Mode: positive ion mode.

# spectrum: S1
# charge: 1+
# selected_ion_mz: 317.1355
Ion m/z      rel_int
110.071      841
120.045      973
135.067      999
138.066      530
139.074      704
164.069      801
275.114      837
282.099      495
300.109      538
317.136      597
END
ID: Best ion formula, uncertain: C14H17N6O3+. Confidence 0.69. Eluted at 3.9 min. Energy setting: 60.
Peak assignments: 110.071 C5H8N3+; 120.045 C7H6NO+; 135.067 C6H7N4+; 138.066 C6H8N3O+; 139.074 C6H9N3O+•; 164.069 C7H8N4O+•; 275.114 C13H15N4O3+; 282.099 C14H12N5O2+; 300.109 C14H14N5O3+; 317.136 precursor

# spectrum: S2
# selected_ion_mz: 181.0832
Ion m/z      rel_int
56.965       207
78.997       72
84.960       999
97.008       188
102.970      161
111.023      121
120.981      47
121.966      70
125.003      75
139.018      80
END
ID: Best ion formula, uncertain: C8H14NaO3+. This ion alone may not settle the call. Much of the strong signal is not assigned to this ion. The spectrum may be mixed. Eluted at 4.8 min. Energy setting: 60.

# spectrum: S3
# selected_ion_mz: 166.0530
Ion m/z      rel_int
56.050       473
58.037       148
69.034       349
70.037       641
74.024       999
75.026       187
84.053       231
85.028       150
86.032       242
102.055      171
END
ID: [M+H]+ of C5H11NO3S, probably Methionine sulfoxide, C[S+]([O-])CCC(N)C(=O)O. Confidence 0.86. Eluted at 0.5 min. Energy setting: 60.
Possible structures for C5H11NO3S [M+H]+ (probability): Methionine sulfoxide, C[S+]([O-])CCC(N)C(=O)O, p=86%; not listed, p=14%
Peak assignments: 56.050 C3H6N+; 69.034 C4H5O+; 74.024 C2H4NO2+; 85.028 C4H5O2+; 102.055 C4H8NO2+ from *CCC(N)C(=O)O

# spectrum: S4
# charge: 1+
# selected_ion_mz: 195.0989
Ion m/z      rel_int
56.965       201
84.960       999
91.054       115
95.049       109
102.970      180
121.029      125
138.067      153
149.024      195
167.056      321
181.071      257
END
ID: The ion is C9H16NaO3+. This ion alone may not settle the call. Much of the strong signal is not assigned to this ion. Eluted at 6.0 min. Energy setting: 60.

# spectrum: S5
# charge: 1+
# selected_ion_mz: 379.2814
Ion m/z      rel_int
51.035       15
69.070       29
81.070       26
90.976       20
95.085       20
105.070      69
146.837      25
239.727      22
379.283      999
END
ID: Fragments with one fitting formula: 105.070 C8H9+, 95.085 C7H11+, 81.070 C6H9+, 69.070 C5H9+. Candidate ion formulas, none certain: C21H40NaO4+, score 0.24. Eluted at 10.8 min. Energy setting: 60.

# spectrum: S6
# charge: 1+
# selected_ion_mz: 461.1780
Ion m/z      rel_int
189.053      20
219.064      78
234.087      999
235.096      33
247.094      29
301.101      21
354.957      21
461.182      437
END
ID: Tentatively COc1cc(C(O)C(CO)Oc2c(OC)cc(CCCO)cc2OC)cc(OC)c1O (C22H30O9, [M+Na]+). Confidence 0.51. Eluted at 5.7 min. Energy setting: 60.
Possible structures for C22H30O9 [M+Na]+ (probability): COc1cc(C(O)C(CO)Oc2c(OC)cc(CCCO)cc2OC)cc(OC)c1O, p=51%; not listed, p=49%
Peak assignments: 219.064 C10H12NaO4+; 234.087 C11H15NaO4+•; 461.182 precursor

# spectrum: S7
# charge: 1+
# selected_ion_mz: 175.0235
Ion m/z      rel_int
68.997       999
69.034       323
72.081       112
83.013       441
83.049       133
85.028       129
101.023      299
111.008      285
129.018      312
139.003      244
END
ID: C6H7O6+; most likely C6H6O6 as [M+H]+. No structure assigned. Confidence 0.71. Eluted at 0.6 min. Energy setting: 60.
Possible structures (probability): 3,4-dihydroxyhexa-2,4-dienedioic acid, O=C(O)C=C(O)C(O)=CC(=O)O as [M+H]+, p=7%; Citric acid, O=C(O)CC(O)(CC(=O)O)C(=O)O as [M+H-H2O]+, p=6%; Aconitic acid, O=C(O)C=C(CC(=O)O)C(=O)O as [M+H]+, p=3%; not listed, p=84%
Peak assignments: 68.997 C3HO2+; 69.034 C4H5O+; 83.013 C4H3O2+; 85.028 C4H5O2+; 101.023 C4H5O3+; 111.008 C5H3O3+; 129.018 C5H5O4+

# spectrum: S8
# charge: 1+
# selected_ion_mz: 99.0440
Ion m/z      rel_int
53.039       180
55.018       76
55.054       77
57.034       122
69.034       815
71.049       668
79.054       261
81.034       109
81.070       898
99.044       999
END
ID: The ion is C5H7O2+. Confidence 1.00. Eluted at 3.9 min. Energy setting: 60.
Possible structures for C5H6O2 [M+H]+ (probability): Furfuryl alcohol, OCc1ccco1, p=4%; 2-oxopent-3-enal, CC=CC(=O)C=O, p=4%; 2H-pyran-5-one, O=C1C=CCOC1, p=3%; not listed, p=89%
Peak assignments: 53.039 C4H5+; 55.018 C3H3O+; 55.054 C4H7+; 57.034 C3H5O+; 69.034 C4H5O+; 71.049 C4H7O+; 81.034 C5H5O+; 99.044 precursor

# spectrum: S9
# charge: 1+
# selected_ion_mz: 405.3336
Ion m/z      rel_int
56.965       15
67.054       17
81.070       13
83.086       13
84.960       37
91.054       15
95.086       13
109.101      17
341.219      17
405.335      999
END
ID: Fragments with one fitting formula: 109.101 C8H13+, 95.086 C7H11+, 91.054 C7H7+, 83.086 C6H11+, 81.070 C6H9+, 67.054 C5H7+. Eluted at 10.7 min. Energy setting: 60.

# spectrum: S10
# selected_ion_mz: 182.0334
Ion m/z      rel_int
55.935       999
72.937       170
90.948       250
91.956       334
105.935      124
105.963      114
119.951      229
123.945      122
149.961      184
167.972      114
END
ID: Likely inorganic or metal-containing ion. Confidence 0.80. The spectrum may be mixed. Eluted at 2.5 min. Energy setting: 60.

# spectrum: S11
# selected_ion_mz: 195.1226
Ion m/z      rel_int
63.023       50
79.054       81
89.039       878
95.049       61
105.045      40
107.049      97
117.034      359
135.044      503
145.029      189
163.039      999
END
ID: Unknown. The spectrum may be mixed. Eluted at 2.9 min. Energy setting: 60.

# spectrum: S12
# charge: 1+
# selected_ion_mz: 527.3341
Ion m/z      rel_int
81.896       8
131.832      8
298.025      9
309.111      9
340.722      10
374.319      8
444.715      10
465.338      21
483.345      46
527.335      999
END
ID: C30H48NaO6+; most likely C30H48O6 as [M+Na]+. No structure assigned. Eluted at 8.9 min. Energy setting: 60.

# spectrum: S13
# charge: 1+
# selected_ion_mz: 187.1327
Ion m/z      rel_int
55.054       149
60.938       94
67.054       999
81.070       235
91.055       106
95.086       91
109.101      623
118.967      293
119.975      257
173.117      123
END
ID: C10H19O3+; most likely C10H18O3 as [M+H]+. No structure assigned. Confidence 0.86. Eluted at 7.3 min. Energy setting: 60.
Possible structures for C10H18O3 [M+H]+ (probability): Methyl 9-oxononanoate, COC(=O)CCCCCCCC=O, p=6%; methyl 2-formyloctanoate, CCCCCCC(C=O)C(=O)OC, p=4%; not listed, p=90%
Peak assignments: 55.054 C4H7+; 67.054 C5H7+; 81.070 C6H9+; 91.055 C7H7+; 95.086 C7H11+; 109.101 C8H13+; 173.117 C9H17O3+

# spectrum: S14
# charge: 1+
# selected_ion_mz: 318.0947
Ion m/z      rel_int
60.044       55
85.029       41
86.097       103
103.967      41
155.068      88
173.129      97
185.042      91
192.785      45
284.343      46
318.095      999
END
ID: Best ion formula, uncertain: C14H17NNaO6+. This scan alone may not settle the call. Confidence 0.69. Eluted at 4.3 min. Energy setting: 60.
Peak assignments: 60.044 C2H6NO+; 85.029 C4H5O2+; 86.097 C5H12N+; 155.068 C6H12NaO3+; 185.042 C6H10NaO5+; 318.095 precursor

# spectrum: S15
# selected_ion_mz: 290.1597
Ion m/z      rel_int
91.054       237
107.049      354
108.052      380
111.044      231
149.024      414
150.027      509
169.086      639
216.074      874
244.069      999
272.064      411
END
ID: The ion is C13H24NO6+. This scan alone may not settle the call. Much of the strong signal is not assigned to this ion. The spectrum may be mixed. Eluted at 4.3 min. Energy setting: 60.

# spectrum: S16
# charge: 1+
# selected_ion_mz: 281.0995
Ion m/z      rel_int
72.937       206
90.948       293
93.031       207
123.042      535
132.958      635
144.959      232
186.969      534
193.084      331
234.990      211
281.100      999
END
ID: C12H18NaO6+; most likely C12H18O6 as [M+Na]+. No structure assigned. Eluted at 5.4 min. Energy setting: 60.

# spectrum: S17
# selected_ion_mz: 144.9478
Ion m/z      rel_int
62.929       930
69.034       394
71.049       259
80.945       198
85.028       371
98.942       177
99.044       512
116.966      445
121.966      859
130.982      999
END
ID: Likely inorganic or metal-containing ion. Confidence 0.80. The spectrum may be mixed. Eluted at 0.2 min. Energy setting: 60.

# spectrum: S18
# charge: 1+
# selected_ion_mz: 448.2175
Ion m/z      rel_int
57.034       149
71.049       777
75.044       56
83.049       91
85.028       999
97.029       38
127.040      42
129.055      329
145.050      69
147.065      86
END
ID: Tentatively CC1OC(OC2C(O)C(CO)OC(OCCc3ccccc3)C2O)C(O)C(O)C1O or a related isomer (C20H30O10, [M+NH4]+). Likely class: Organooxygen compounds. Confidence 0.52. Eluted at 5.5 min. Energy setting: 60.
Possible structures for C20H30O10 [M+NH4]+ (probability): 2-Phenylethyl D-rutinoside, CC1OC(OCC2OC(OCCc3ccccc3)C(O)C(O)C2O)C(O)C(O)C1O, p=30%; CC1OC(OC2C(O)C(CO)OC(OCCc3ccccc3)C2O)C(O)C(O)C1O, p=5%; CC1OC(OC2C(OCCc3ccccc3)OC(CO)C(O)C2O)C(O)C(O)C1O, p=4%; not listed, p=61%
Peak assignments: 57.034 C3H5O+; 71.049 C4H7O+; 75.044 C3H7O2+; 83.049 C5H7O+; 85.028 C4H5O2+; 127.040 C6H7O3+; 129.055 C6H9O3+; 145.050 C6H9O4+; 147.065 C6H11O4+

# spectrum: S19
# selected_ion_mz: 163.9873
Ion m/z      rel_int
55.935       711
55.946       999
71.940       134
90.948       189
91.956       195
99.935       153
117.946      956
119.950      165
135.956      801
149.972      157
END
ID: Likely inorganic or metal-containing ion. Confidence 0.80. The spectrum may be mixed. Eluted at 7.4 min. Energy setting: 60.

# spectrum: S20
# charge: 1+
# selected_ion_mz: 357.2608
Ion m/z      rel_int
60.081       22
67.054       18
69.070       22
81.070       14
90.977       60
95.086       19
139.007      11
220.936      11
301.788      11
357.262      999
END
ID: Fragments with one fitting formula: 95.086 C7H11+, 81.070 C6H9+, 69.070 C5H9+, 67.054 C5H7+, 60.081 C3H10N+. Eluted at 9.9 min. Energy setting: 60.

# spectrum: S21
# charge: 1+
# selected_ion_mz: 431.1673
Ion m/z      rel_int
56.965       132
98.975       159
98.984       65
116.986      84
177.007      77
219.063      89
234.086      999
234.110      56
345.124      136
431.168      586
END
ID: Best ion formula, uncertain: C21H28NaO8+. Confidence 0.55. Eluted at 5.8 min. Energy setting: 60.
Peak assignments: 219.063 C10H12NaO4+; 234.086 C11H15NaO4+•; 431.168 precursor

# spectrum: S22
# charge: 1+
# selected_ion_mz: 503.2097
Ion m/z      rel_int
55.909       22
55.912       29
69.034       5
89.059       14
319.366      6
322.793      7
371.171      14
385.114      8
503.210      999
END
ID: Fragments with one fitting formula: 89.059 C4H9O2+, 69.034 C4H5O+. Eluted at 5.4 min. Energy setting: 60.

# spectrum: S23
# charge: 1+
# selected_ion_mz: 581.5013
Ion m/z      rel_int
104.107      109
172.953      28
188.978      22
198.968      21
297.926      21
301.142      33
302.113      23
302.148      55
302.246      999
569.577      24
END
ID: Tentatively the lipid FA 18:2 amide (C18H33NO, [2M+Na]+). This ion alone may not settle the call. Confidence 0.62. Eluted at 10.5 min. Energy setting: 60.
Peak assignments: 104.107 C5H14NO+; 302.246 C18H33NNaO+

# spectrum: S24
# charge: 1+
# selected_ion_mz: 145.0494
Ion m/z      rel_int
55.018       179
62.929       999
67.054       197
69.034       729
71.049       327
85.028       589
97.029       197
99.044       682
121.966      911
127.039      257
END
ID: The ion is C6H9O4+. Confidence 1.00. Eluted at 4.2 min. Energy setting: 60.
Peak assignments: 55.018 C3H3O+; 67.054 C5H7+; 69.034 C4H5O+; 71.049 C4H7O+; 85.028 C4H5O2+; 97.029 C5H5O2+; 99.044 C5H7O2+; 127.039 C6H7O3+

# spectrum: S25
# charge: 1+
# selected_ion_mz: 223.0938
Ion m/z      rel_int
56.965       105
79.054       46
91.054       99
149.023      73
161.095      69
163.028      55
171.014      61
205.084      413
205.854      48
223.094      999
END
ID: Precursor loses H2O to 205.084. Fragments with one fitting formula: 149.023 C8H5O3+, 79.054 C6H7+. Eluted at 4.4 min. Energy setting: 60.

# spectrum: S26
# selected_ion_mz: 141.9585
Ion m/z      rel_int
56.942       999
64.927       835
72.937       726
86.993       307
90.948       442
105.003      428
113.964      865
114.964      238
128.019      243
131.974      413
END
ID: Likely inorganic or metal-containing ion. Confidence 0.80. Eluted at 3.8 min. Energy setting: 60.

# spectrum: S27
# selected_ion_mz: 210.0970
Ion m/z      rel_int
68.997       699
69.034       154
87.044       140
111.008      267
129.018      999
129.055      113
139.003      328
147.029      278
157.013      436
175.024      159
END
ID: C7H16NO6+; most likely C7H12O6 as [M+NH4]+. No structure assigned. This scan alone may not settle the call. Confidence 0.86. The spectrum may be mixed. Eluted at 0.6 min. Energy setting: 60.
Peak assignments: 68.997 C3HO2+; 69.034 C4H5O+; 87.044 C4H7O2+; 111.008 C5H3O3+; 129.018 C5H5O4+; 129.055 C6H9O3+; 147.029 C5H7O5+

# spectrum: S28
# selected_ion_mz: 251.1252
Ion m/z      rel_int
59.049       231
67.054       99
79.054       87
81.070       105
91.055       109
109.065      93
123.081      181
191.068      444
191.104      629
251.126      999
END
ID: C12H20NaO4+; most likely C12H20O4 as [M+Na]+. No structure assigned. This scan alone may not settle the call. Confidence 0.87. Eluted at 6.2 min. Energy setting: 60.
Peak assignments: 59.049 C3H7O+; 67.054 C5H7+; 79.054 C6H7+; 81.070 C6H9+; 91.055 C7H7+; 109.065 C7H9O+; 123.081 C8H11O+; 191.068 C9H12NaO3+; 191.104 C10H16NaO2+; 251.126 precursor

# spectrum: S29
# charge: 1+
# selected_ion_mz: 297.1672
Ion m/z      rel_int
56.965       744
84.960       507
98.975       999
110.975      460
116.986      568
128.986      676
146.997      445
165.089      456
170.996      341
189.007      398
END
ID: Best ion formula, uncertain: C14H26NaO5+. This ion alone may not settle the call. Much of the strong signal is not assigned to this ion. Eluted at 7.0 min. Energy setting: 60.

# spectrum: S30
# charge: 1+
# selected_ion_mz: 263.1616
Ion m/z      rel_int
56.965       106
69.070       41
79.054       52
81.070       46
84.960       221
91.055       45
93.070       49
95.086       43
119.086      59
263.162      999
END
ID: Best ion formula, uncertain: C14H24NaO3+. The call may need more than this one scan. Eluted at 6.9 min. Energy setting: 60.

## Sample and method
Source: Cormus domestica
MS platform: Thermo Q Exactive Orbitrap
Method: positive mode, data-dependent top5 MS2
Time: T1 (harvest ripening stage 1)
Extract: ethanol:water 4:1
Material: fruit
Sample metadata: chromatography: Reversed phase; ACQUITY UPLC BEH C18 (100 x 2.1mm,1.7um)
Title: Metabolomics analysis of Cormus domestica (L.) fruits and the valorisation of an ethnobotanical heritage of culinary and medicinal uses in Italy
